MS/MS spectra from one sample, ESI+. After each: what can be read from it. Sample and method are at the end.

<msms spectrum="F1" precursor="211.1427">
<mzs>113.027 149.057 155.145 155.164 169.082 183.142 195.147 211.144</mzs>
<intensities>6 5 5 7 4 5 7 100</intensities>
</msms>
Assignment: Ion formula probably C11H19N2O2+. A better scan would help confirm this. Retention 4.2 min.

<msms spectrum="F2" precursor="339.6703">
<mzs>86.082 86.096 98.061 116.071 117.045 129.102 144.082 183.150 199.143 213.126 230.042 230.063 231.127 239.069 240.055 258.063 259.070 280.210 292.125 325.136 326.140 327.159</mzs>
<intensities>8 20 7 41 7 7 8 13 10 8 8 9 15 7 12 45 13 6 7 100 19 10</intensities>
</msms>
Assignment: By mass alone: 116.071 C5H10NO2+, 86.096 C5H12N+. Possible markers: 86.096 (leucine or isoleucine immonium). Retention 4.0 min.

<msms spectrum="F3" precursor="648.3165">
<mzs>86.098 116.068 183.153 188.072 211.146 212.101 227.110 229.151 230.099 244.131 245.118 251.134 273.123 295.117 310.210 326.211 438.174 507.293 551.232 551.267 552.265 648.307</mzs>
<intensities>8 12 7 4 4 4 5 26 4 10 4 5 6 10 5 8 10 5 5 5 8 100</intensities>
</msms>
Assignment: Ion formula probably C31H43N7NaO7+. Another ion of the same compound would help confirm this. Estimated probability 0.72. Retention 4.2 min.
Peak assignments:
  188.072 = C11H10NO2+
  229.151 = C9H22N2NaO3+
  648.307 = C31H43N7NaO7+ precursor

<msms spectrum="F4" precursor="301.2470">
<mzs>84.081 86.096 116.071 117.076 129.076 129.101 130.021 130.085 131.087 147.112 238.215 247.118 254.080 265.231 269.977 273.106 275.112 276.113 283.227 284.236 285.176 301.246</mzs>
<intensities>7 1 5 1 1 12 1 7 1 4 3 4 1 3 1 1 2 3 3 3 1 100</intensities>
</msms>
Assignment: [M+H]+ of C16H32N2O3; a weak lead is Lys-C10:0, CCCCCCCCCC(=O)NC(CCCCN)C(=O)O or something close to it. Estimated probability 0.58. Retention 3.9 min.
Candidates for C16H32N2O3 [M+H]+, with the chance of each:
  Lys-C10:0, CCCCCCCCCC(=O)NC(CCCCN)C(=O)O, p=0.15
  C10:0 N-Acyl Lysine, CCCCCCCCCC(=O)NCCCCC(N)C(=O)O, p=0.03
  something else, p=0.82
Peak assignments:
  84.081 = C5H10N+
  86.096 = C5H12N+
  116.071 = C5H10NO2+ loss of C11H23NO
  129.101 = C6H13N2O+ loss of C10H20O2
  130.085 = C6H12NO2+ loss of C10H21NO
  147.112 = C6H15N2O2+ loss of C10H18O
  238.215 = C15H28NO+ loss of CH5NO2
  301.246 = C16H33N2O3+ precursor

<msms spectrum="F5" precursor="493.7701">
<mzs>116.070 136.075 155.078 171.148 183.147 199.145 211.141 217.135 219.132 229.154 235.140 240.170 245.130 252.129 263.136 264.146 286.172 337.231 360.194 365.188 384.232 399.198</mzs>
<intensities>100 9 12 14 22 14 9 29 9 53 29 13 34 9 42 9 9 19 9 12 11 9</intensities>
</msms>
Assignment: By mass alone: 116.070 C5H10NO2+. Retention 3.6 min.

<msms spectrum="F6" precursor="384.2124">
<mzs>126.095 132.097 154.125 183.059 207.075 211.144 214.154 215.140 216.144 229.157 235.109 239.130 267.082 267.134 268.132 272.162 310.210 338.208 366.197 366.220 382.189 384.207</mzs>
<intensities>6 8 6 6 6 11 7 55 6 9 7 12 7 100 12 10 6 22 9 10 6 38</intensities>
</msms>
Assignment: C18H30N3O6+; most likely C18H29N3O6 as [M+H]+. No structure assigned. A better scan would help confirm this. Estimated probability 0.89. Retention 3.7 min.
Peak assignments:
  183.059 = C4H11N2O6+
  207.075 = C10H11N2O3+ loss of C8H19NO3
  211.144 = C11H19N2O2+ loss of C7H11NO4
  214.154 = C10H20N3O2+ loss of C8H10O4
  215.140 = C10H19N2O3+ loss of C8H11NO3
  267.134 = C13H19N2O4+ loss of C5H11NO2
  310.210 = C16H28N3O3+ loss of C2H2O3
  338.208 = C17H28N3O4+ loss of CH2O2

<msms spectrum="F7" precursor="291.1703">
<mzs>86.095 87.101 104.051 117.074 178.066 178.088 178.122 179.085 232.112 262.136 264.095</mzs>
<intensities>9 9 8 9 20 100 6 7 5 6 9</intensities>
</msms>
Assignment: Ion formula probably C16H23N2O3+. A better scan would help confirm this. Estimated probability 0.70. Retention 3.7 min.
Peak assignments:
  86.095 = C5H12N+
  178.066 = C13H8N+ loss of C3H15NO3
  178.088 = C10H12NO2+ loss of C6H11NO
  178.122 = C11H16NO+ loss of C5H7NO2
  179.085 = C14H11+ loss of C2H12N2O3

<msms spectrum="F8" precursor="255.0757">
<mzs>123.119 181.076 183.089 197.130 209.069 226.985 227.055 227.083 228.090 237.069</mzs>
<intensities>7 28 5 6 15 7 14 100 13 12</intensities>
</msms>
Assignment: Candidate ion formulas, none certain: C14H11N2O3+ (score 0.91, explains 50%). If right, neutral C14H10N2O3, [M+H]+. Assuming C14H11N2O3+: main product ions: 227.083 C13H11N2O2+, 209.069 C13H9N2O+, 183.089 C12H11N2+, 181.076 C12H9N2+. Precursor loses CO to 227.083, CH2O2 to 209.069, C2H2O3 to 181.076. Retention 4.1 min.

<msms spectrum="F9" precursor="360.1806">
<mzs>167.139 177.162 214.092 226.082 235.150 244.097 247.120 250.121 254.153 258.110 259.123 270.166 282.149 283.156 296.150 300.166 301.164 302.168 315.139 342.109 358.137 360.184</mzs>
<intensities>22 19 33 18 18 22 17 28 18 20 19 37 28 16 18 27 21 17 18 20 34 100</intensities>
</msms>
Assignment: Ion formula probably C20H26NO5+. A better scan would help confirm this. Retention 4.2 min.

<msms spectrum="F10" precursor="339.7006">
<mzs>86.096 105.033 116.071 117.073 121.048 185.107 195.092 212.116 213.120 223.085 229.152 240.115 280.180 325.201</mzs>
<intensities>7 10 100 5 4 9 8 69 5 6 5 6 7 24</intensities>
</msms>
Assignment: By mass alone: 116.071 C5H10NO2+, 86.096 C5H12N+. Retention 3.7 min.

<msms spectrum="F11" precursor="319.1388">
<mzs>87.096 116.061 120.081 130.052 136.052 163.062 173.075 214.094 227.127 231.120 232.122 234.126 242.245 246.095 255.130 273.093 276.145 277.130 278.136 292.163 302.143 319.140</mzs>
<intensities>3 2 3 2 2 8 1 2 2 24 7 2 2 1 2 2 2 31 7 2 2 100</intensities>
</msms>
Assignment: Candidate ion formulas, none certain: C15H19N4O4+ (score 0.11, explains 73%). Precursor loses C2H2O to 277.130. Retention 3.8 min.

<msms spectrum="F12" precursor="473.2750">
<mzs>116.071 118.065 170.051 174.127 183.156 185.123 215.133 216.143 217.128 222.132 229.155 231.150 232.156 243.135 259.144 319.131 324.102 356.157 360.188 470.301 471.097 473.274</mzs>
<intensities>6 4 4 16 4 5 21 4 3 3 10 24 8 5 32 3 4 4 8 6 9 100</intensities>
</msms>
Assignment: Ion formula probably C25H37N4O5+. A better scan would help confirm this. Estimated probability 0.76. Retention 3.7 min.
Peak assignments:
  116.071 = C5H10NO2+
  118.065 = C8H8N+
  174.127 = C12H16N+
  217.128 = C8H17N4O3+
  222.132 = C9H20NO5+
  229.155 = C11H21N2O3+
  231.150 = C14H19N2O+
  259.144 = C15H19N2O2+
  319.131 = C16H19N2O5+ loss of C9H18N2
  356.157 = C19H22N3O4+ loss of C6H15NO
  360.188 = C19H26N3O4+ loss of C6H11NO
  473.274 = C25H37N4O5+ precursor

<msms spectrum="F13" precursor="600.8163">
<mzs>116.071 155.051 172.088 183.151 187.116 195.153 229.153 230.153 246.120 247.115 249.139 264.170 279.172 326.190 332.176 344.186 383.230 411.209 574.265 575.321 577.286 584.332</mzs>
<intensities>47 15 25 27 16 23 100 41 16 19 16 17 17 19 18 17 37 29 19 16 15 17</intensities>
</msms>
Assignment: By mass alone: 116.071 C5H10NO2+. Retention 4.0 min.

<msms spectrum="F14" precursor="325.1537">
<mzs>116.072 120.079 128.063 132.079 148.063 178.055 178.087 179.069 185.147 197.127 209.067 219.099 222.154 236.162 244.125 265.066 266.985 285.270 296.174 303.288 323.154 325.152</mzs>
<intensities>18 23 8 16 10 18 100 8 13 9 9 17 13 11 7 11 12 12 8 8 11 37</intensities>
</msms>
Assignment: C19H21N2O3+; most likely C19H20N2O3 as [M+H]+. No structure assigned. Estimated probability 0.70. Retention 4.0 min.
Peak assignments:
  116.072 = C5H10NO2+
  120.079 = C8H10N+
  132.079 = C9H10N+ loss of C10H11NO3
  178.087 = C10H12NO2+ loss of C9H9NO
  179.069 = C10H11O3+ loss of C9H10N2
  219.099 = C13H15O3+ loss of C6H6N2
  325.152 = C19H21N2O3+ precursor

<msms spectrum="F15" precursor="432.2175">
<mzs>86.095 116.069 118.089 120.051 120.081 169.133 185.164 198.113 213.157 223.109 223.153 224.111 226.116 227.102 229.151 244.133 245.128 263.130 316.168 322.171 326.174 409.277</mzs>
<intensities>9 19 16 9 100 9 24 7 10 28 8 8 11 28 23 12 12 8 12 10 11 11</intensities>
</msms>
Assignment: By mass alone: 116.069 C5H10NO2+, 86.095 C5H12N+. Retention 3.4 min.

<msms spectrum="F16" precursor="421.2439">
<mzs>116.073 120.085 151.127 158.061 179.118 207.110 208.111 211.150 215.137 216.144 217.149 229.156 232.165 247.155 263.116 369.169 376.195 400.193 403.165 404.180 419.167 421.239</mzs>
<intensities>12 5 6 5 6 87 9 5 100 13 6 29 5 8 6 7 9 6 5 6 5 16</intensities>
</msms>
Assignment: C21H33N4O5+; most likely C21H32N4O5 as [M+H]+. No structure assigned. A better scan would help confirm this. Estimated probability 0.75. Retention 3.7 min.
Peak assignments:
  158.061 = C10H8NO+
  179.118 = C10H15N2O+
  211.150 = C16H19+
  215.137 = C10H19N2O3+
  232.165 = C10H22N3O3+ loss of C11H11NO2
  263.116 = C12H15N4O3+ loss of C9H18O2

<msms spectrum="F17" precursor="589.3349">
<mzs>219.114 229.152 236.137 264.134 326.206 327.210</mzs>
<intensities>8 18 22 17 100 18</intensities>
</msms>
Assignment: C29H45N6O7+; most likely C29H44N6O7 as [M+H]+. No structure assigned. Estimated probability 0.86. Retention 3.9 min.
Peak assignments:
  219.114 = C12H15N2O2+
  229.152 = C11H21N2O3+
  264.134 = C13H18N3O3+

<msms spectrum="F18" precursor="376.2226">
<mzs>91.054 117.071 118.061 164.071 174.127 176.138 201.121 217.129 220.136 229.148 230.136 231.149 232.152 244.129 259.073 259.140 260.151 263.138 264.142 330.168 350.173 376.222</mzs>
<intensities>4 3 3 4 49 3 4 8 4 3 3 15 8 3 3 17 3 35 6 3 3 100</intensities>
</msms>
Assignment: Ion formula probably C20H30N3O4+. A better scan would help confirm this. Estimated probability 0.86. Retention 3.8 min.
Peak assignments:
  91.054 = C7H7+
  117.071 = C9H9+
  118.061 = C3H8N3O2+
  164.071 = C9H10NO2+
  174.127 = C12H16N+
  176.138 = C7H18N3O2+
  201.121 = C9H17N2O3+ loss of C11H13NO
  220.136 = C13H18NO2+ loss of C7H12N2O2
  230.136 = C11H20NO4+ loss of C9H10N2
  231.149 = C14H19N2O+ loss of C6H11NO3
  232.152 = C11H22NO4+ loss of C9H8N2
  244.129 = C10H18N3O4+ loss of C10H12
  263.138 = C14H19N2O3+ loss of C6H11NO
  330.168 = C19H24NO4+ loss of CH6N2
  376.222 = C20H30N3O4+ precursor

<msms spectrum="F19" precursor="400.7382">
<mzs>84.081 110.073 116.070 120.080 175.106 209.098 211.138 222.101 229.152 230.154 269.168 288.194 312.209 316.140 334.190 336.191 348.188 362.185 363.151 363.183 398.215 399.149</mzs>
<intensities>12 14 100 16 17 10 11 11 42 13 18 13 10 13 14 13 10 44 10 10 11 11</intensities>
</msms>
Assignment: By mass alone: 116.070 C5H10NO2+, 84.081 C5H10N+. Retention 3.7 min.

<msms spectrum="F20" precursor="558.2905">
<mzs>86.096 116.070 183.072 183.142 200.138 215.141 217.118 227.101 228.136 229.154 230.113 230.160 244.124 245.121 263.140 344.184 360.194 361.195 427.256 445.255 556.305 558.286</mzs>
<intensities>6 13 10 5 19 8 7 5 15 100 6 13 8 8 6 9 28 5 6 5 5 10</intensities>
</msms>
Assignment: C28H40N5O7+; most likely C28H39N5O7 as [M+H]+. No structure assigned. Estimated probability 0.70. Retention 3.6 min.
Candidates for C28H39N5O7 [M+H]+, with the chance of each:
  CCC(C)C(NC(=O)C1CCCN1C(=O)C(Cc1ccccc1)NC(=O)C(C)NC(=O)C1CCC(=O)N1)C(=O)O (in silico), p=0.10
  CC(C)CC(NC(=O)C1CCCN1C(=O)C(Cc1ccccc1)NC(=O)C(C)NC(=O)C1CCC(=O)N1)C(=O)O (in silico), p=0.05
  something else, p=0.85
Peak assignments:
  86.096 = C5H12N+
  116.070 = C5H10NO2+
  200.138 = C9H18N3O2+
  217.118 = C9H17N2O4+
  227.101 = C10H15N2O4+
  229.154 = C11H21N2O3+
  230.113 = C9H16N3O4+
  244.124 = C5H18N5O6+
  558.286 = C28H40N5O7+ precursor

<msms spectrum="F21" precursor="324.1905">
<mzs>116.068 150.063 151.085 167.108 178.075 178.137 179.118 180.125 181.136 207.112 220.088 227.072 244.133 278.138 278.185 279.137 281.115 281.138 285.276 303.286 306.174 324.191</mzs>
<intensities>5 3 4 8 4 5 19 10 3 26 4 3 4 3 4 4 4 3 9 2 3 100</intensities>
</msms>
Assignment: Ion formula probably C16H26N3O4+. A better scan would help confirm this. Estimated probability 0.71. Retention 3.7 min.
Peak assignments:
  151.085 = C8H11N2O+ loss of C8H15NO3
  167.108 = C10H15O2+ loss of C6H11N3O2
  179.118 = C10H15N2O+ loss of C6H11NO3
  207.112 = C11H15N2O2+ loss of C5H11NO2
  244.133 = C15H18NO2+ loss of CH8N2O2
  278.138 = C15H20NO4+ loss of CH6N2
  278.185 = C15H24N3O2+ loss of CH2O2
  279.137 = C14H19N2O4+ loss of C2H7N
  324.191 = C16H26N3O4+ precursor

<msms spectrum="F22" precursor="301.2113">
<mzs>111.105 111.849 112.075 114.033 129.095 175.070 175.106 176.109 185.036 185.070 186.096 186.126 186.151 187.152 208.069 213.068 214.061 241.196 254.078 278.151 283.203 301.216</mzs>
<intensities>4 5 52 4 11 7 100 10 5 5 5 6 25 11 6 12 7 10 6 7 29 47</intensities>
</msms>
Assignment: Ion formula probably C15H29N2O4+. A better scan would help confirm this. Estimated probability 0.85. Retention 3.7 min.
Peak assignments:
  112.075 = C6H10NO+ loss of C9H19NO3
  175.070 = C6H11N2O4+ loss of C9H18
  175.106 = C7H15N2O3+ loss of C8H14O
  186.126 = C13H16N+ loss of C2H13NO4
  283.203 = C15H27N2O3+ loss of H2O

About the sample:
Organism or sample type: Staphylococcus epidermidis
Acquired on: maXis
Preparation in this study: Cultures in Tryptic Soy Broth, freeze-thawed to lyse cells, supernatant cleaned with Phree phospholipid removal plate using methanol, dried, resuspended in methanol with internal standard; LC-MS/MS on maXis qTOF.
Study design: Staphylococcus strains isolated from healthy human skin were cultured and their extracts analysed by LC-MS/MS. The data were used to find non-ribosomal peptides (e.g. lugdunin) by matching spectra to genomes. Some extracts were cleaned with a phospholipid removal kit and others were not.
This injection: medium: Tryptic Soy Broth; setting: healthy human skin isolate; extract: methanol; material: bacterial culture supernatant extract
Data set: Staphylococcus healthy skin isolates
